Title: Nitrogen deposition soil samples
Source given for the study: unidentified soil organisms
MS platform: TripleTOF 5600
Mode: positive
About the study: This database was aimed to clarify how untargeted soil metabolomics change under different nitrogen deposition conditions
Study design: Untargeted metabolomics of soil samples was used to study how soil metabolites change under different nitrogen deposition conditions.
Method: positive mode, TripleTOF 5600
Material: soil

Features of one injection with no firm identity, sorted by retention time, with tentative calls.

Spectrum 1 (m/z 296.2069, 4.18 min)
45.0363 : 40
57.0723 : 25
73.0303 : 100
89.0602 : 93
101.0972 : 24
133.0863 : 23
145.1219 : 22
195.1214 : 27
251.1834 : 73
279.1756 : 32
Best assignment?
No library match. Formula: undetermined. Small ions: 101.0972 C6H13O+, 89.0602 C4H9O2+. Possible markers: 89.0602 (polyethylene glycol unit).

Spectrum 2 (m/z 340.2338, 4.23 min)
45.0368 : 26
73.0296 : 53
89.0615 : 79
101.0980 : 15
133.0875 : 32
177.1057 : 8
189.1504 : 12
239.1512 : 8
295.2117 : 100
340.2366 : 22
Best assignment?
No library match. Formula: undetermined. Neutral losses: CH3NO to 295.2117. Small ions: 73.0296 C3H5O2+.

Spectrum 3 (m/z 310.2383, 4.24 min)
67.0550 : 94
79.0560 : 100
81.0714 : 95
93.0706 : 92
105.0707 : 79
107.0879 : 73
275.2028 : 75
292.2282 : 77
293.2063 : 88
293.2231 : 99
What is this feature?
Composition C18H32NO3+; not identified further. Some main peaks are unassigned, so the spectrum may be mixed.

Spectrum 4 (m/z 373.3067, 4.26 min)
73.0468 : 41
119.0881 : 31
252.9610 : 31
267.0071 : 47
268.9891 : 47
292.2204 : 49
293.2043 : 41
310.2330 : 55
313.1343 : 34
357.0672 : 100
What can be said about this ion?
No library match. Formula: undetermined.

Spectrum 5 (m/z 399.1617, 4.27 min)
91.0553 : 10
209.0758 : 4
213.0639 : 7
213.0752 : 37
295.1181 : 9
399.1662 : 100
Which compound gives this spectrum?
Best ion formula, uncertain: C17H28NaO9+. This scan alone may not settle the call.

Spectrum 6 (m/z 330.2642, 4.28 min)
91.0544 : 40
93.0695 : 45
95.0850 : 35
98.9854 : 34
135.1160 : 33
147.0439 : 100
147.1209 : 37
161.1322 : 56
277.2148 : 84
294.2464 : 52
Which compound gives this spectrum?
Best ion formula, uncertain: C18H36NO4+.

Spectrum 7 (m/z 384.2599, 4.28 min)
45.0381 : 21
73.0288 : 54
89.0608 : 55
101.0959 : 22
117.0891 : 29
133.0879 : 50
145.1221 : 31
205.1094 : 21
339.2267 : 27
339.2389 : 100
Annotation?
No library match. Formula: undetermined. Neutral losses: CH3NO to 339.2389. Small ions: 89.0608 C4H9O2+, 73.0288 C3H5O2+. Possible markers: 89.0608 (polyethylene glycol unit).

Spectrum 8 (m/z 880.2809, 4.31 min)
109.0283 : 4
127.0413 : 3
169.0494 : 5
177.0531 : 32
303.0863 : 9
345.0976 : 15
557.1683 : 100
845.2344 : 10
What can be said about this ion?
Fragments: 345.0976 C18H17O7+, 303.0863 C16H15O6+, 169.0494 C8H9O4+, 109.0283 C6H5O2+. [M+NH4]+ of C40H46O21; a weak lead is COc1cc(C=CC(=O)OCC2OC(COC(C)=O)(OC3OC(COC(C)=O)C(OC(C)=O)C(O)C3OC(C)=O)C(OC(=O)C=Cc3ccc(O)c(OC)c3)C2O)ccc1O or something close to it. Class: Carboxylic acids and derivatives.
Possible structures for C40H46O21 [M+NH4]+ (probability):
  COc1cc(C=CC(=O)OCC2OC(COC(C)=O)(OC3OC(COC(C)=O)C(OC(C)=O)C(O)C3OC(C)=O)C(OC(=O)C=Cc3ccc(O)c(OC)c3)C2O)ccc1O 0.54
  COc1cc(C=CC(=O)OCC2OC(COC(C)=O)(OC3OC(COC(C)=O)C(O)C(OC(C)=O)C3OC(C)=O)C(OC(=O)C=Cc3ccc(O)c(OC)c3)C2O)ccc1O 0.17
  COc1cc(C=CC(=O)OCC2OC(COC(C)=O)(OC3OC(COC(C)=O)C(OC(C)=O)C(OC(C)=O)C3O)C(OC(=O)C=Cc3ccc(O)c(OC)c3)C2O)ccc1O 0.16
  not listed 0.13

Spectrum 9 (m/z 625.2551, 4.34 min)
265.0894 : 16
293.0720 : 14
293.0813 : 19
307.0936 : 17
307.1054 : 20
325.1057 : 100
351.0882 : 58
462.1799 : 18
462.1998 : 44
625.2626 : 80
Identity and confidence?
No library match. Formula: undetermined.

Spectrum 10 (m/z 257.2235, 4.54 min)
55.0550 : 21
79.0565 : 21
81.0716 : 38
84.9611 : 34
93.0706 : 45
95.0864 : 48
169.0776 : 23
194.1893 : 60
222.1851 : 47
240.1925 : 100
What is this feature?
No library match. Formula: undetermined. Small ions: 95.0864 C7H11+, 93.0706 C7H9+, 55.0550 C4H7+.

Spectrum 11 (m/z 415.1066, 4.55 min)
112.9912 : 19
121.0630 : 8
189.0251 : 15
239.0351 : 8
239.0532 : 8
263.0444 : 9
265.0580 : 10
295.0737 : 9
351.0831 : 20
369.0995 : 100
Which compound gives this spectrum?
Fragments: 369.0995 C20H18ClN2O3+, 265.0580 C9H14ClN2O5+, 112.9912 C4H2ClN2+. Best ion formula, uncertain: C21H20ClN2O5+.
Possible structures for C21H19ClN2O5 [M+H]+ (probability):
  CC1(C(=O)O)NC(c2cc(Cl)ccc2O)C2C(=O)N(Cc3ccccc3)C(=O)C21 0.38
  COc1ccc(Oc2c(Cl)cnn(-c3ccc(C(C)C(=O)O)c(C)c3)c2=O)cc1 (in silico) 0.03
  not listed 0.59

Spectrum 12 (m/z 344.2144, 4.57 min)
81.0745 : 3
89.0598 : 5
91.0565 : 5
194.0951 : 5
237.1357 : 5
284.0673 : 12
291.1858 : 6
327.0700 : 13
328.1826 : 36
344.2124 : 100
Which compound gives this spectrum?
Best ion formula, uncertain: C23H26N3+. This scan alone may not settle the call.

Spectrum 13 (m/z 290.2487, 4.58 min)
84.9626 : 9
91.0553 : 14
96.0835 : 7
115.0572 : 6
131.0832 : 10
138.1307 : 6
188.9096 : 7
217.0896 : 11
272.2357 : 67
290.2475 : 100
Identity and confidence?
Main product ions: 272.2357 C19H30N+, 91.0553 C7H7+. Likely formula C19H31NO ([M+H]+, ion C19H32NO+).
Possible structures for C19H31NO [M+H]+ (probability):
  1-(4-hexylphenyl)-2-piperidin-1-ylethanol, CCCCCCc1ccc(C(O)CN2CCCCC2)cc1 0.07
  CCCCCCCC(C(O)c1ccccc1)N1CCCC1 (in silico) 0.03
  not listed 0.90

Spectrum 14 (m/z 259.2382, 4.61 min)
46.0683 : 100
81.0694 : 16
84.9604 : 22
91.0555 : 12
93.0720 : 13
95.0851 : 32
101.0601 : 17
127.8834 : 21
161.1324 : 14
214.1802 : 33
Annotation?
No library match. Formula: undetermined. Neutral losses: C2H7N to 214.1802.

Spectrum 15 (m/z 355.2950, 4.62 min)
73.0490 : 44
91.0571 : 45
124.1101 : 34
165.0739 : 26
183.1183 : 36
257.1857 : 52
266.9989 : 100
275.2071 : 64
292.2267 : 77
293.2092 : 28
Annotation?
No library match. Formula: undetermined.

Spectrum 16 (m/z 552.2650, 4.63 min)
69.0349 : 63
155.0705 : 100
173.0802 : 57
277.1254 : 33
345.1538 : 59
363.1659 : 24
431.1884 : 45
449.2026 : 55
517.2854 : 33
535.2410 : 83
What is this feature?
Composition C24H42NO13+; not identified further. Class: Carboxylic acids and derivatives. This scan alone may not settle the call.

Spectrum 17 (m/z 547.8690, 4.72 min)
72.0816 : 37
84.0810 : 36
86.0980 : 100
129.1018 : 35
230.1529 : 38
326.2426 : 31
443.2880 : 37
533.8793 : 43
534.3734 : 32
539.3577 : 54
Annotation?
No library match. Formula: undetermined. Small ions: 84.0810 C5H10N+, 72.0816 C4H10N+. Possible markers: 84.0810 (lysine or pipecolate immonium).

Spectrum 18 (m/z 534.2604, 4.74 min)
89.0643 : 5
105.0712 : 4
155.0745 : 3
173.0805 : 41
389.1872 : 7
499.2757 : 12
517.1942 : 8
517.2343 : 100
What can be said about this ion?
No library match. Formula: undetermined. Neutral losses: NH3 to 517.2343.

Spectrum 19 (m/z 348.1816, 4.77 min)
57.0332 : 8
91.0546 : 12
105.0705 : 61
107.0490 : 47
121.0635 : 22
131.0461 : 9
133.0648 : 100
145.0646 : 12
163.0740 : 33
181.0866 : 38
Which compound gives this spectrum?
Assigned ions: 133.0648 C9H9O+, 105.0705 C8H9+. Likely formula C19H22O5 ([M+NH4]+, ion C19H26NO5+).
Possible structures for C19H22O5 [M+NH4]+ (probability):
  OCC(O)COc1ccc(Cc2ccc(OCC3CO3)cc2)cc1 0.18
  OCC(O)COc1ccccc1Cc1ccccc1OCC1CO1 0.06
  OCC(O)COc1ccccc1Cc1ccc(OCC2CO2)cc1 0.05
  not listed 0.71

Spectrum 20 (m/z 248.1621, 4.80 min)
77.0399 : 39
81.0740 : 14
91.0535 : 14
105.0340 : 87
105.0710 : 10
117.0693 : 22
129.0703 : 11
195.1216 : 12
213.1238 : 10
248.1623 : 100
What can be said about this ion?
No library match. Ranked ion formulas (unconfirmed): C10H22N3O4+, score 0.39.

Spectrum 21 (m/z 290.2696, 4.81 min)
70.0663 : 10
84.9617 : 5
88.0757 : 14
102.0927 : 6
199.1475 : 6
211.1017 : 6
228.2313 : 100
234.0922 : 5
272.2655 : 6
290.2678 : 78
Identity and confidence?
Peaks explained: 228.2313 C14H30NO+, 102.0927 C5H12NO+, 88.0757 C4H10NO+, 70.0663 C4H8N+. [M+H]+ of C16H35NO3; a weak lead is 2-[decyl-[2-(2-hydroxyethoxy)ethyl]amino]ethanol, CCCCCCCCCCN(CCO)CCOCCO or something close to it. Class: Organonitrogen compounds.
Possible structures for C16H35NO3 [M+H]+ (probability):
  2-[decyl-[2-(2-hydroxyethoxy)ethyl]amino]ethanol, CCCCCCCCCCN(CCO)CCOCCO 0.66
  not listed 0.34

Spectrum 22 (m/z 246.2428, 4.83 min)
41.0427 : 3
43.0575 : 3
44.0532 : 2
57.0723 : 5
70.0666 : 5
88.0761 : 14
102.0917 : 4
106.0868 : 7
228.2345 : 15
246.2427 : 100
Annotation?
Composition C14H32NO2+; not identified further. This scan alone may not settle the call.
Possible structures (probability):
  2-[decyl(2-hydroxyethyl)amino]ethanol, CCCCCCCCCCN(CCO)CCO as [M+H]+ 0.47
  Myristic acid, CCCCCCCCCCCCCC(=O)O as [M+NH4]+ 0.15
  2-[2-hydroxyethyl(8-methylnonyl)amino]ethanol, CC(C)CCCCCCCN(CCO)CCO as [M+H]+ 0.03
  not listed 0.35

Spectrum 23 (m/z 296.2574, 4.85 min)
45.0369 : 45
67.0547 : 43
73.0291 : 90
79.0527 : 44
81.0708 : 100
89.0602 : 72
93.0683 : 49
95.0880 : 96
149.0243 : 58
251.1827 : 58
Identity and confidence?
Peaks explained: 81.0708 C6H9+, 73.0291 C3H5O2+. Composition C18H34NO2+; not identified further. Some main peaks are unassigned, so the spectrum may be mixed.

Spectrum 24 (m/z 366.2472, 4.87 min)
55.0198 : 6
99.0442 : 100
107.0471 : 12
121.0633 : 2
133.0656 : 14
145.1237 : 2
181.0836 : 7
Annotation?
Peaks explained: 133.0656 C9H9O+, 99.0442 C5H7O2+. [M+NH4]+ of C17H32O7; best candidate, uncertain: C=CC(=O)OCCOCCOCCOCCOCCOCCCC. Class: Carboxylic acids and derivatives.
Possible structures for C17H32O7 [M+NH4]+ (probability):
  C=CC(=O)OCCOCCOCCOCCOCCOCCCC 0.62
  not listed 0.38

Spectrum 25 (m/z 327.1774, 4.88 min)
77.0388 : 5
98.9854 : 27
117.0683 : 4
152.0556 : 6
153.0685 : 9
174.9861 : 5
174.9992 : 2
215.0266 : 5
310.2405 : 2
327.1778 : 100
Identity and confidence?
Best ion formula, uncertain: C15H28NaO6+. This ion alone may not settle the call.

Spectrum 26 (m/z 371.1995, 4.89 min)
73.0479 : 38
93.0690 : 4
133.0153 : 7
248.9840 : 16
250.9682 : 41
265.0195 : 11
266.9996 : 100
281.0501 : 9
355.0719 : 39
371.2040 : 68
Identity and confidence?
Reads as siloxane background ion.

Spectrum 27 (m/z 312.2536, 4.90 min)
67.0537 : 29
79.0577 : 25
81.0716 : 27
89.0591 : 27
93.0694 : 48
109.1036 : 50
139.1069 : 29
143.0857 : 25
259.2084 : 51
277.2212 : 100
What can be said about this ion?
Assigned ions: 143.0857 C11H11+, 93.0694 C7H9+, 67.0537 C5H7+. Composition C18H34NO3+; not identified further. Some main peaks are unassigned, so the spectrum may be mixed.

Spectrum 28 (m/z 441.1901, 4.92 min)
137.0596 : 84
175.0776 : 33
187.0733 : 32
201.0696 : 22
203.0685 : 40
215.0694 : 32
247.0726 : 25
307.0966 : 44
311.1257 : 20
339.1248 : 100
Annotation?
Assigned ions: 339.1248 C20H19O5+, 307.0966 C19H15O4+, 215.0694 C13H11O3+, 137.0596 C8H9O2+. [M+H]+ of C25H28O7; best candidate, uncertain: COc1cc(C2Oc3c(OC)cc(C=CC=O)cc3C2COC(=O)CC(C)C)ccc1O.
Possible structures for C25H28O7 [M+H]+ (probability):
  COc1cc(C2Oc3c(OC)cc(C=CC=O)cc3C2COC(=O)CC(C)C)ccc1O 0.70
  not listed 0.30

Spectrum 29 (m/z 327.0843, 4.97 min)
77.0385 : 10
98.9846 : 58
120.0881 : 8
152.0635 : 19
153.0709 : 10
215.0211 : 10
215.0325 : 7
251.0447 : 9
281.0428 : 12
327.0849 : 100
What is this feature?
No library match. Ranked ion formulas (unconfirmed): C8H22N2NaO6P2+, score 0.10. Neutral losses: C2H6O to 281.0428. Small ions: 77.0385 C6H5+.

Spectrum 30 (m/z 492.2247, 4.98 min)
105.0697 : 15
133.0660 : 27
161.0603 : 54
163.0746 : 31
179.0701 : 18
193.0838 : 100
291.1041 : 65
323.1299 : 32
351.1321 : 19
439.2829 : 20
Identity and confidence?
Best ion formula, uncertain: C25H34NO9+. This ion alone may not settle the call. Some main peaks are unassigned, so the spectrum may be mixed.

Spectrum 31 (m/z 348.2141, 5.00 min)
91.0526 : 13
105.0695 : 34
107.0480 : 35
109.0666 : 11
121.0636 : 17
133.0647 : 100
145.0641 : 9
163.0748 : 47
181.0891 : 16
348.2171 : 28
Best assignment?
Likely formula C20H29NO4 ([M+H]+, ion C20H30NO4+).

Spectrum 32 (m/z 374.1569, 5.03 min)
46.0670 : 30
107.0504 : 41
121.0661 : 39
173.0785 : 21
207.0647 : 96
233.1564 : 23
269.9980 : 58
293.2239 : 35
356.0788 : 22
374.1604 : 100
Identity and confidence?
Best ion formula, uncertain: C20H24NO6+. This scan alone may not settle the call.

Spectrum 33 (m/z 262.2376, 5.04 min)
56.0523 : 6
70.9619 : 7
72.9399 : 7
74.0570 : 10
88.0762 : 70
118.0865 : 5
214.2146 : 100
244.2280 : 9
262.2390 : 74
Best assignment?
Composition C14H32NO3+; not identified further. This scan alone may not settle the call.

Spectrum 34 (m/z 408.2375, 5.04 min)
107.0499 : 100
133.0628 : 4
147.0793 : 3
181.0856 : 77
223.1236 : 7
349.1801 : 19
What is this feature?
Main product ions: 181.0856 C10H13O3+, 107.0499 C7H7O+. Best ion formula, uncertain: C22H34NO6+.
